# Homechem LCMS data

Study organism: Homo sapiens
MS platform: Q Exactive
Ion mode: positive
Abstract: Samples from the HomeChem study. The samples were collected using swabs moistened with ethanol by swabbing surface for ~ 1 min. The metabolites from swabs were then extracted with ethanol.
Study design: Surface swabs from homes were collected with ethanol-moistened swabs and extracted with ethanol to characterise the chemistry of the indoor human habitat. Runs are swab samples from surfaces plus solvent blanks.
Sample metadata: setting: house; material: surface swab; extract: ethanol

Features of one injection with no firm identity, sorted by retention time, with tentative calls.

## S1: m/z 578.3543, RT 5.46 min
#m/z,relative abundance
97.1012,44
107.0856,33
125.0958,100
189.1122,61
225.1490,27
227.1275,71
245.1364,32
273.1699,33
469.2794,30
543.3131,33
Ion formula probably C28H52NO11+.
Peak assignments: 469.2794 C25H41O8+; 273.1699 C14H25O5+; 227.1275 C12H19O4+; 225.1490 C13H21O3+; 189.1122 C9H17O4+; 107.0856 C8H11+; 97.1012 C7H13+

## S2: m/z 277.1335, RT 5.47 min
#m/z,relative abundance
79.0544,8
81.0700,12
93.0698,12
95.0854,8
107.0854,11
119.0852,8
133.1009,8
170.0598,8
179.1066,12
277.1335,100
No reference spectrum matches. No confident formula. By mass alone: 119.0852 C9H11+, 107.0854 C8H11+, 95.0854 C7H11+, 93.0698 C7H9+, 81.0700 C6H9+, 79.0544 C6H7+.

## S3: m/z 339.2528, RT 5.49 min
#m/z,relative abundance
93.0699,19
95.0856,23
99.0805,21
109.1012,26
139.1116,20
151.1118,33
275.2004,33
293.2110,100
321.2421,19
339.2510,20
A weak lead: FA 18:3;O2 ethyl ester, C20H34O4, [M+H]+.
Peak assignments: 339.2510 precursor; 321.2421 C20H33O3+; 293.2110 C18H29O3+; 275.2004 C18H27O2+; 151.1118 C10H15O+; 139.1116 C9H15O+; 109.1012 C8H13+; 99.0805 C6H11O+; 95.0856 C7H11+; 93.0699 C7H9+

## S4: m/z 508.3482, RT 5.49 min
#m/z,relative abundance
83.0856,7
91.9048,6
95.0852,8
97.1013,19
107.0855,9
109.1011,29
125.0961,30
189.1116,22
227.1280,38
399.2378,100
Ion formula probably C25H50NO9+.
Peak assignments: 227.1280 C12H19O4+; 189.1116 C9H17O4+; 109.1011 C8H13+; 107.0855 C8H11+; 97.1013 C7H13+; 95.0852 C7H11+; 83.0856 C6H11+

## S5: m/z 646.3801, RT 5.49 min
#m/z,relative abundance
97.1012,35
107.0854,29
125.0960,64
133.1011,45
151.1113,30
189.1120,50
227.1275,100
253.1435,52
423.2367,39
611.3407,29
Ion formula probably C32H56NO12+. Another ion of the same compound would help confirm this.
Peak assignments: 611.3407 C32H51O11+; 423.2367 C23H35O7+; 253.1435 C14H21O4+; 227.1275 C12H19O4+; 189.1120 C9H17O4+; 151.1113 C10H15O+; 107.0854 C8H11+; 97.1012 C7H13+

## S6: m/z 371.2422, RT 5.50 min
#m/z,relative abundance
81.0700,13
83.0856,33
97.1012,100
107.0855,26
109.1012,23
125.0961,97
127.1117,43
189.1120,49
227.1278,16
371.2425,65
Ion C20H35O6+, likely [M+H]+ of C20H34O6; structure open.
Peak assignments: 371.2425 precursor; 227.1278 C12H19O4+; 189.1120 C9H17O4+; 127.1117 C8H15O+; 109.1012 C8H13+; 107.0855 C8H11+; 97.1012 C7H13+; 83.0856 C6H11+; 81.0700 C6H9+

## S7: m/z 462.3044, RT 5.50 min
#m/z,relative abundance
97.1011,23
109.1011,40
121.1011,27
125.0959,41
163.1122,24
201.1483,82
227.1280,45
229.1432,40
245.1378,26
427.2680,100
Ion C23H44NO8+, likely [M+NH4]+ of C23H40O8; structure open.
Peak assignments: 427.2680 C23H39O7+; 245.1378 C12H21O5+; 229.1432 C12H21O4+; 227.1280 C12H19O4+; 201.1483 C11H21O3+; 163.1122 C11H15O+; 109.1011 C8H13+; 97.1011 C7H13+

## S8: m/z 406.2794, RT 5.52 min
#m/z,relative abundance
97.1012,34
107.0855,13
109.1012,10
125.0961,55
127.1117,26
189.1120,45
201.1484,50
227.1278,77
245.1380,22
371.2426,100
Ion formula probably C20H40NO7+.
Peak assignments: 371.2426 C20H35O6+; 245.1380 C12H21O5+; 201.1484 C11H21O3+; 189.1120 C9H17O4+; 127.1117 C8H15O+; 109.1012 C8H13+; 107.0855 C8H11+; 97.1012 C7H13+
